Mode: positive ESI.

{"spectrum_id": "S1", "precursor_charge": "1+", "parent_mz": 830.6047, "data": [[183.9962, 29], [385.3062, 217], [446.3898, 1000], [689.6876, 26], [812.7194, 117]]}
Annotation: The ion is C49H85NO7P+. Class: Glycerophospholipids. A better scan would help confirm this. (p = 0.97). Retention time: 3638 s.

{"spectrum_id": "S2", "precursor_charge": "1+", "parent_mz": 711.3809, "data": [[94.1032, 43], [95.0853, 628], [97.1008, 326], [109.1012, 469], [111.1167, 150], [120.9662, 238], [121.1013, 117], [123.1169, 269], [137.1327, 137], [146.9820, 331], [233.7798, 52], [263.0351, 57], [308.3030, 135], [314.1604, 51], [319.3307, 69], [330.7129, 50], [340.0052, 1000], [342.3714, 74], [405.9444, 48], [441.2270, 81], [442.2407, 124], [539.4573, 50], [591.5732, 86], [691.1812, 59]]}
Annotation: By mass alone: 137.1327 C10H17+, 123.1169 C9H15+, 121.1013 C9H13+, 111.1167 C8H15+, 109.1012 C8H13+, 97.1008 C7H13+, 95.0853 C7H11+. No confident formula. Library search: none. Retention time: 3655 s.

{"spectrum_id": "S3", "precursor_charge": "1+", "parent_mz": 768.5886, "data": [[183.9811, 75], [363.2849, 56], [377.3037, 323, "C24H41O3+"], [378.3033, 121], [391.3593, 60], [392.3188, 972], [406.3430, 255, "C22H49NO3P+"], [585.5563, 31], [627.6121, 287], [670.5519, 28], [708.6346, 46], [709.6044, 1000], [725.5579, 48], [750.6286, 175]]}
Annotation: Best ion formula, uncertain: C44H83NO7P+. A better scan would help confirm this. (p = 0.73). Retention time: 3665 s.

{"spectrum_id": "S4", "precursor_charge": "1+", "parent_mz": 612.5554, "data": [[95.0853, 115, "C7H11+"], [109.1015, 77, "C8H13+"], [135.1180, 42], [149.0453, 108, "C5H9O5+"], [221.0849, 139], [223.0805, 45], [239.0954, 52], [264.2687, 1000, "C18H34N+"], [266.2837, 128, "C18H36N+"], [268.9985, 41], [281.0512, 77], [283.2654, 74], [284.2933, 90], [285.0103, 159], [287.0071, 103], [294.3156, 44, "C20H40N+"], [299.0633, 53], [300.0647, 45], [301.0571, 47], [312.3260, 44, "C20H42NO+"], [313.2744, 231, "C19H37O3+"], [339.2900, 240, "C21H39O3+"], [355.0707, 77], [356.0714, 46], [357.0676, 155], [402.9781, 47], [440.4481, 54, "C28H58NO2+ (C9H16O3 lost)"], [594.5774, 97]]}
Annotation: Best ion formula, uncertain: C37H74NO5+. Class: Glycerolipids. A better scan would help confirm this. (p = 0.77). Retention time: 3671 s.

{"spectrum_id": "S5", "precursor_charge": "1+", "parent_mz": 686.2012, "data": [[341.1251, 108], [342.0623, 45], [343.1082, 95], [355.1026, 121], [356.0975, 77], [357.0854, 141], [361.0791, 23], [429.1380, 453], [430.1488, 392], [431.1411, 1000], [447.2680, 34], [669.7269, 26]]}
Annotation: Reads as siloxane background ion. A better scan would help confirm this. (p = 0.93). Retention time: 3675 s.

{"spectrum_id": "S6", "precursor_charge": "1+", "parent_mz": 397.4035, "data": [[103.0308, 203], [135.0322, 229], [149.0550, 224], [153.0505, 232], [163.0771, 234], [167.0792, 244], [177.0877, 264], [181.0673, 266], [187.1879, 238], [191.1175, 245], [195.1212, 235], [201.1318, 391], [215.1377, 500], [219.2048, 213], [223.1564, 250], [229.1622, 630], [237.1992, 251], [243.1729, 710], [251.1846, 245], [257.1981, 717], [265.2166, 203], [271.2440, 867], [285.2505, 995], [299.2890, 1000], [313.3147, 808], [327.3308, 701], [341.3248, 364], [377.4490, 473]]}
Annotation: Best ion formula, uncertain: C26H53O2+. Much of the strong signal is not assigned to this ion. Retention time: 3675 s.

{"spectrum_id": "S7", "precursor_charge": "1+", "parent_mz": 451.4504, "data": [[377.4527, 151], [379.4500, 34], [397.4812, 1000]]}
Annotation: Best ion formula, uncertain: C30H59O2+. This ion alone may not settle the call. Much of the strong signal is not assigned to this ion. Retention time: 3675 s.

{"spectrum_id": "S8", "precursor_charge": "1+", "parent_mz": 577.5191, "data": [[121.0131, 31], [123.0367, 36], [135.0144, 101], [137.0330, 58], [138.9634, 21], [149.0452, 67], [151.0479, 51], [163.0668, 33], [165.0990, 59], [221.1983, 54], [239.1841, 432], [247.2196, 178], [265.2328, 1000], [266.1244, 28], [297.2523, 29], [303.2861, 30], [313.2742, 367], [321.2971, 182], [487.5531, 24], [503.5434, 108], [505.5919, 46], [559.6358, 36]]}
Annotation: Best ion formula, uncertain: C37H69O4+. Retention time: 3678 s.

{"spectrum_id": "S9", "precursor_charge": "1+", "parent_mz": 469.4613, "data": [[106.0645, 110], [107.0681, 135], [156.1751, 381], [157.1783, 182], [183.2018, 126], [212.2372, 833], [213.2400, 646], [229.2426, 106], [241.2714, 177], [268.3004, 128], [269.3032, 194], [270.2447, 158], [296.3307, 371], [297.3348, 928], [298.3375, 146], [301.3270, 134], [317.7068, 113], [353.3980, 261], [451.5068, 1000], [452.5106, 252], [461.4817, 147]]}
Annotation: Best ion formula, uncertain: C30H61O3+. A better scan would help confirm this. Retention time: 3679 s.

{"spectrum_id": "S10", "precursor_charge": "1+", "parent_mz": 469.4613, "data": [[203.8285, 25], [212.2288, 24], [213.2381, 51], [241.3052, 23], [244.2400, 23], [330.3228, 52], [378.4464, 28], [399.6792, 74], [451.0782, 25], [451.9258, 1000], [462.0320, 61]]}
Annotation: Best ion formula, uncertain: C30H61O3+. A better scan would help confirm this. Much of the strong signal is not assigned to this ion. Retention time: 3679 s.

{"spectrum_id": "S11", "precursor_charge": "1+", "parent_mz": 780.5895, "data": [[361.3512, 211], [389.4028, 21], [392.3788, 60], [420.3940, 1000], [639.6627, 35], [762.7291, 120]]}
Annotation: The ion is C45H83NO7P+. A better scan would help confirm this. Retention time: 3686 s.

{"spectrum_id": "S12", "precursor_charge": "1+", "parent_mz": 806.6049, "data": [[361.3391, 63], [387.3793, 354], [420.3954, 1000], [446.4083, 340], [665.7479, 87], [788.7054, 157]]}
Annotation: Best ion formula, uncertain: C47H85NO7P+. Retention time: 3691 s.

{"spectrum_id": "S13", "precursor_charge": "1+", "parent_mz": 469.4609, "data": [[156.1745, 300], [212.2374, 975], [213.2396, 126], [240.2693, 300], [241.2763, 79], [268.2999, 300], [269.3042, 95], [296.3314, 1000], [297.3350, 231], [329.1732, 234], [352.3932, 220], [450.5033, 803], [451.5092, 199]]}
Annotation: Best ion formula, uncertain: C30H61O3+. This ion alone may not settle the call. Retention time: 3691 s.

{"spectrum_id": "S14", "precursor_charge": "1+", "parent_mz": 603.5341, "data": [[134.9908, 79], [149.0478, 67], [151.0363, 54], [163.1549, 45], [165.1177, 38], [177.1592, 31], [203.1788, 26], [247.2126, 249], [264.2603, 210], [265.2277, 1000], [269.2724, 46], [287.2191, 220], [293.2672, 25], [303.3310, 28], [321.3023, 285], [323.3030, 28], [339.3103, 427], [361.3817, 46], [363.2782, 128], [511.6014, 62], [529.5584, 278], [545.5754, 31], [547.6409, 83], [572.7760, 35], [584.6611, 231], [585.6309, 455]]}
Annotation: The ion is C39H71O4+. A better scan would help confirm this. Retention time: 3700 s.

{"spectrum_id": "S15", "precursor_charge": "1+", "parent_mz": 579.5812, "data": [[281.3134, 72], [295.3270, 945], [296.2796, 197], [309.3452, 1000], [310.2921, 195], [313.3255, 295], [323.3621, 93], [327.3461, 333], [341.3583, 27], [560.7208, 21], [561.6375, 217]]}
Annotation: The ion is C37H75N2O2+. A better scan would help confirm this. Much of the strong signal is not assigned to this ion. Retention time: 3701 s.

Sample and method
Organism: Homo sapiens
Mass spectrometer: LTQ Orbitrap Velos
Material: Calu-3 2B4 cells
Time: 12 hours
Treatment: icMERS-CoV infection
Method: lipidomics, positive mode
Dataset: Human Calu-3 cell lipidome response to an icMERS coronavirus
